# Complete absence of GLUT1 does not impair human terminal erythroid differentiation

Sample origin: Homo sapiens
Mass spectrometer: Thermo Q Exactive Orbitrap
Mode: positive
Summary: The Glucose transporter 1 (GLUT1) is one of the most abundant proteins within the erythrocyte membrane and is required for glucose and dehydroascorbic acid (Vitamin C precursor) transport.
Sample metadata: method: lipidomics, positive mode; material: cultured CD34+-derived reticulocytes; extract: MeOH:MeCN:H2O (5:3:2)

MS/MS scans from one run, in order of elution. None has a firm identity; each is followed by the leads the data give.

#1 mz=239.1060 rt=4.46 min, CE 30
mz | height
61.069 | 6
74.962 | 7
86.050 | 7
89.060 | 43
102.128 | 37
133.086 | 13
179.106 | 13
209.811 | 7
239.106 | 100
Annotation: Unknown. The spectrum may be mixed.

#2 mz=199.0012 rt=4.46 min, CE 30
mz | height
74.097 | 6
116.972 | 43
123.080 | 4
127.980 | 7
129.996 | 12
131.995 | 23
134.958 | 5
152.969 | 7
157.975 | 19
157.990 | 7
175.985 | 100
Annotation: Likely inorganic or metal-containing ion. (p = 0.80)

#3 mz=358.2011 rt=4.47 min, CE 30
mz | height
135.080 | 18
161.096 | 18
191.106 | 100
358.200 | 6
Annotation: [M+NH4]+ of C21H24O4, probably Bisphenol A diglycidyl ether, CC(C)(c1ccc(OCC2CO2)cc1)c1ccc(OCC2CO2)cc1. Likely class: Benzene and substituted derivatives. (p = 0.90).
Peak formulas, by exact mass: m/z 358.200 C21H28NO4+ precursor; m/z 191.106 C12H15O2+ loss of C9H13NO2; m/z 161.096 C11H13O+ loss of C10H15NO3; m/z 135.080 C9H11O+
Candidates for C21H24O4 [M+NH4]+, with the chance of each: Bisphenol A diglycidyl ether, CC(C)(c1ccc(OCC2CO2)cc1)c1ccc(OCC2CO2)cc1 0.90; not listed 0.10

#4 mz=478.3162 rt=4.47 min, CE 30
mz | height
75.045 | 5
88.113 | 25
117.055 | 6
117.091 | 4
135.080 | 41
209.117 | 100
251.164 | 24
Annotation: Ion formula probably C27H44NO6+. (p = 0.81).
Peak formulas, by exact mass: m/z 209.117 C12H17O3+; m/z 135.080 C9H11O+; m/z 117.091 C6H13O2+; m/z 117.055 C5H9O3+; m/z 75.045 C3H7O2+

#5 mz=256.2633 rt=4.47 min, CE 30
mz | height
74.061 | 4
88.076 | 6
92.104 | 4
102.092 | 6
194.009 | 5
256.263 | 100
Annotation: [M+H]+ of C16H33NO; probably Palmitamide, CCCCCCCCCCCCCCCC(N)=O or a near isomer. (p = 0.83).
Peak formulas, by exact mass: m/z 256.263 C16H34NO+ precursor; m/z 102.092 C5H12NO+ loss of C11H22; m/z 88.076 C4H10NO+ loss of C12H24; m/z 74.061 C3H8NO+ loss of C13H26
Candidates for C16H33NO [M+H]+, with the chance of each: Palmitamide, CCCCCCCCCCCCCCCC(N)=O 0.24; not listed 0.76

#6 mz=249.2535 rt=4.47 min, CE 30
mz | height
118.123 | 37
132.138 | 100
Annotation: Unknown.

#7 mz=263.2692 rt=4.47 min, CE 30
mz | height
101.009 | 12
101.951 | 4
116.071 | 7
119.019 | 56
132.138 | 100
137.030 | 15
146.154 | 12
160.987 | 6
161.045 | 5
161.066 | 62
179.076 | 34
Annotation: Ion formula probably C14H35N2O2+. Some main peaks are unassigned, so the spectrum may be mixed. The spectrum may be mixed.

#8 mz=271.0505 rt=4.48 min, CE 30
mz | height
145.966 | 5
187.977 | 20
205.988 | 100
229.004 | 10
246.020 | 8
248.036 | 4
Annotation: Likely inorganic or metal-containing ion. (p = 0.80)

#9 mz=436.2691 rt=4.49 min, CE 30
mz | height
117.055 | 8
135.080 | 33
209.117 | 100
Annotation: [M+NH4]+ of C24H34O6, probably CC(C)OCC(O)COc1ccc(C(C)(C)c2ccc(OCC(O)CO)cc2)cc1. Likely class: Benzene and substituted derivatives. (p = 0.78).
Peak formulas, by exact mass: m/z 209.117 C12H17O3+; m/z 135.080 C9H11O+; m/z 117.055 C5H9O3+
Candidates for C24H34O6 [M+NH4]+, with the chance of each: CC(C)OCC(O)COc1ccc(C(C)(C)c2ccc(OCC(O)CO)cc2)cc1 0.78; not listed 0.22

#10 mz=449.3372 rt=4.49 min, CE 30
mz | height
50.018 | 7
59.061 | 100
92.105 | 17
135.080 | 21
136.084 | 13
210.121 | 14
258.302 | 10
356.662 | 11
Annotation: Ion formula probably C26H45N2O4+. This scan alone may not settle the call. (p = 0.84).
Peak formulas, by exact mass: m/z 135.080 C9H11O+; m/z 59.061 C2H7N2+

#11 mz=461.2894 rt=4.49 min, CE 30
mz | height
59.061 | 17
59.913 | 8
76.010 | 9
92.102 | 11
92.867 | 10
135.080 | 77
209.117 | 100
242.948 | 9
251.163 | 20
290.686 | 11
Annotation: Ion formula probably C27H41O6+. Another ion of the same compound would help confirm this. (p = 0.77).
Peak formulas, by exact mass: m/z 209.117 C12H17O3+; m/z 135.080 C9H11O+

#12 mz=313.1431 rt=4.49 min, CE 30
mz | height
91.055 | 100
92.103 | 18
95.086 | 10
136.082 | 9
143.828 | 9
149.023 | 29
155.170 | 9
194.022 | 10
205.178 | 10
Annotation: Tentatively Benzyl butyl phthalate, CCCCOC(=O)c1ccccc1C(=O)OCc1ccccc1 or a related isomer (C19H20O4, [M+H]+). Likely class: Benzene and substituted derivatives. This scan alone may not settle the call. (p = 0.61) The spectrum may be mixed.
Peak formulas, by exact mass: m/z 149.023 C8H5O3+ loss of C11H16O; m/z 95.086 C7H11+; m/z 91.055 C7H7+
Candidates for C19H20O4 [M+H]+, with the chance of each: Benzyl butyl phthalate, CCCCOC(=O)c1ccccc1C(=O)OCc1ccccc1 0.61; not listed 0.39

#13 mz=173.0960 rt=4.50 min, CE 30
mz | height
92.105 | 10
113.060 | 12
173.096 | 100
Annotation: Ion formula probably C12H13O+. This scan alone may not settle the call. The spectrum may be mixed.

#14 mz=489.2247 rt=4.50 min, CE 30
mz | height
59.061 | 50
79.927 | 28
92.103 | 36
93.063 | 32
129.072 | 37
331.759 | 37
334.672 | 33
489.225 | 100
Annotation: Composition C28H34NaO6+; not identified further. Another ion of the same compound would help confirm this. Some main peaks are unassigned, so the spectrum may be mixed.

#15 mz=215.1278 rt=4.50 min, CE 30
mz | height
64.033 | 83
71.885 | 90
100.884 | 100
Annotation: Composition C11H19O4+; not identified further. This scan alone may not settle the call. Some main peaks are unassigned, so the spectrum may be mixed. The spectrum may be mixed.
